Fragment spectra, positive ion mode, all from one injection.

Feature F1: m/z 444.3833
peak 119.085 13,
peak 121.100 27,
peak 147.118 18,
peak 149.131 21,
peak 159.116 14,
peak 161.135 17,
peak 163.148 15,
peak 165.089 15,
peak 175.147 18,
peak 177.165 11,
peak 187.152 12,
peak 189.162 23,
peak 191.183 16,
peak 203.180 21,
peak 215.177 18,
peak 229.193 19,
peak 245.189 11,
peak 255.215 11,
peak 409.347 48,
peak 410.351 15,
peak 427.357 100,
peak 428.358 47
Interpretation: Best ion formula, uncertain: C29H50NO2+. RT 9.9 min.
Peak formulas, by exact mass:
- 119.085 C9H11+
- 147.118 C11H15+
- 159.116 C12H15+
- 163.148 C12H19+
- 175.147 C13H19+
- 177.165 C13H21+
- 203.180 C15H23+
- 245.189 C17H25O+
- 409.347 C29H45O+
- 427.357 C29H47O2+

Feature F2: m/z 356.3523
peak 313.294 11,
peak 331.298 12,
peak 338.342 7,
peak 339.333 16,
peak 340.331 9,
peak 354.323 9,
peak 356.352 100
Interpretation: The ion is C22H46NO2+. RT 10.6 min.

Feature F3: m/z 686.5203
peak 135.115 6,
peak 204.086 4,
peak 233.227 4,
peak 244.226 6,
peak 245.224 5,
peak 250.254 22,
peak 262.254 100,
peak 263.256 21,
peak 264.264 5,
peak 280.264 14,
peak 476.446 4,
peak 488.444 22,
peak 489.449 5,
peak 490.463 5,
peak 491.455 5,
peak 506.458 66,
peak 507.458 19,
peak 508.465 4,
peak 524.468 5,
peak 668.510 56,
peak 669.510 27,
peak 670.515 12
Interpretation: A weak lead: HexCer 32:2;O3, C38H71NO9, [M+H]+. RT 10.6 min.
Peak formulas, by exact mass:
- 204.086 C8H14NO5+
- 233.227 C17H29+
- 250.254 C17H32N+
- 262.254 C18H32N+
- 280.264 C18H34NO+
- 490.463 C32H60NO2+
- 506.458 C32H60NO3+
- 524.468 C32H62NO4+
- 668.510 C38H70NO8+

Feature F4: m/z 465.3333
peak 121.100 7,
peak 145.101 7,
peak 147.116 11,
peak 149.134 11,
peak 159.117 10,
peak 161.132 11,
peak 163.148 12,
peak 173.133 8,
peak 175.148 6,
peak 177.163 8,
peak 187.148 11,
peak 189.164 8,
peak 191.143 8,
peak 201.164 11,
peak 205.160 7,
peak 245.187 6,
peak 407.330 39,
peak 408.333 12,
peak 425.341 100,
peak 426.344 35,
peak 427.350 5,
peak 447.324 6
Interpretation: Low-mass fragments fit 173.133 C13H17+, 163.148 C12H19+, 161.132 C12H17+, 159.117 C12H15+, 145.101 C11H13+. No formula scored well. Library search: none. RT 10.1 min.

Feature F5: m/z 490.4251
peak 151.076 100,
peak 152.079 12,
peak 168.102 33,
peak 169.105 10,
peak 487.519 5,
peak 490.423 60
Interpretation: Ion C31H56NO3+, likely [M+H]+ of C31H55NO3; structure open. Likely class: Phenols. RT 12.1 min.
Peak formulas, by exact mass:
- 151.076 C9H11O2+
- 168.102 C9H14NO2+
- 490.423 precursor
Chance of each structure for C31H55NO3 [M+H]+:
- 0.10 CCCCCCCCCCCCCCCCCCCCCC(=O)NCCc1ccc(O)c(OC)c1 (in silico)
- 0.03 CCCCCCCCCCCCCCCCCCCCCC(=O)NCCc1ccc(OC)c(O)c1 (in silico)
- 0.87 not listed

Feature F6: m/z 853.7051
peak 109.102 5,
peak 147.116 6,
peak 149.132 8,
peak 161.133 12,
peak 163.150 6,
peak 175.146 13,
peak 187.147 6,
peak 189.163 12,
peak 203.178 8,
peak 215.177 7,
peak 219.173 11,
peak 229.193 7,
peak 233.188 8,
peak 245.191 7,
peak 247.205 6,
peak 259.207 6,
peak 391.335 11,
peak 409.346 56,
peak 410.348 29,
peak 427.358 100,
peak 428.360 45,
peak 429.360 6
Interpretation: Best ion formula, uncertain: C58H93O4+. RT 9.9 min.
Peak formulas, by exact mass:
- 109.102 C8H13+
- 147.116 C11H15+
- 149.132 C11H17+
- 161.133 C12H17+
- 187.147 C14H19+
- 189.163 C14H21+
- 203.178 C15H23+
- 245.191 C17H25O+
- 247.205 C17H27O+
- 391.335 C29H43+
- 409.346 C29H45O+
- 427.358 C29H47O2+

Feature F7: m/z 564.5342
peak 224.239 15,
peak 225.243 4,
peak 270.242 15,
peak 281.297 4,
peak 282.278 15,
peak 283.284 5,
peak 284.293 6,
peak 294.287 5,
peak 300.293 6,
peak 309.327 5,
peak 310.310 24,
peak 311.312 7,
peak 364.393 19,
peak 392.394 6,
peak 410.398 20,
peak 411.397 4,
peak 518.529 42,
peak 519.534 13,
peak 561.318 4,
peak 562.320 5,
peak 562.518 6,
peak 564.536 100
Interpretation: Best ion formula, uncertain: C36H70NO3+. RT 13.4 min.
Peak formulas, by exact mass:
- 270.242 C16H32NO2+
- 282.278 C18H36NO+
- 310.310 C20H40NO+
- 364.393 C25H50N+
- 410.398 C26H52NO2+
- 518.529 C35H68NO+
- 564.536 precursor

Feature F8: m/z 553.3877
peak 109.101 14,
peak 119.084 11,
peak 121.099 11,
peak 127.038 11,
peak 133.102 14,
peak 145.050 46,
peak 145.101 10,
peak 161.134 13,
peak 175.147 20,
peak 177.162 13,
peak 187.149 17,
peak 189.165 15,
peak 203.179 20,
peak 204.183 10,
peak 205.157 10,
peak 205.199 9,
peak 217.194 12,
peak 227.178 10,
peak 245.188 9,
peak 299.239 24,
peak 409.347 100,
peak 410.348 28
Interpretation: Low-mass fragments fit 145.101 C11H13+, 133.102 C10H13+, 109.101 C8H13+. No formula scored well. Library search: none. RT 10.5 min.

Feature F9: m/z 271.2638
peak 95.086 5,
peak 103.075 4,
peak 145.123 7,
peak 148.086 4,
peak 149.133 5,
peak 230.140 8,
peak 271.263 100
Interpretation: Ion C17H35O2+, likely [M+H]+ of C17H34O2; structure open. Likely class: Fatty Acyls. RT 11.4 min.
Peak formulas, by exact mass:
- 95.086 C7H11+
- 103.075 C5H11O2+
- 145.123 C8H17O2+
- 149.133 C11H17+
- 271.263 precursor
Chance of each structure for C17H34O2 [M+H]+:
- 0.28 Nonyl octanoate, CCCCCCCCCOC(=O)CCCCCCC
- 0.06 Methyl hexadecanoate, CCCCCCCCCCCCCCCC(=O)OC
- 0.05 7-Methyloctyl octanoate, CCCCCCCC(=O)OCCCCCCC(C)C
- 0.61 not listed

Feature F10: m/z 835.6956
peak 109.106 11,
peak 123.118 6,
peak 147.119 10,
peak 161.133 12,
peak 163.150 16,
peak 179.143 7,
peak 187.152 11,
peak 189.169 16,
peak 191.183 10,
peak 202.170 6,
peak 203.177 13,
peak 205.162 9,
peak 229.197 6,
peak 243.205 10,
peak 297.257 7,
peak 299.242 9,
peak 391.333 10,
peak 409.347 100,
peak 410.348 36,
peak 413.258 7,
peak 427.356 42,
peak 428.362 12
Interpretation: Best ion formula, uncertain: C58H91O3+. This ion alone may not settle the call. RT 9.9 min.
Peak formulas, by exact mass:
- 123.118 C9H15+
- 161.133 C12H17+
- 179.143 C12H19O+
- 297.257 C22H33+
- 409.347 C29H45O+
- 427.356 C29H47O2+
- 428.362 C29H48O2+•

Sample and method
Sample origin: Homo sapiens
Mass spectrometer: maXis
Study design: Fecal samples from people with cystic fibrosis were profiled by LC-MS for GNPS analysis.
Material: feces
Clinical group: cystic fibrosis
Title: CF Fecal study
Keywords: cystic fibrosis, fecal
Accession: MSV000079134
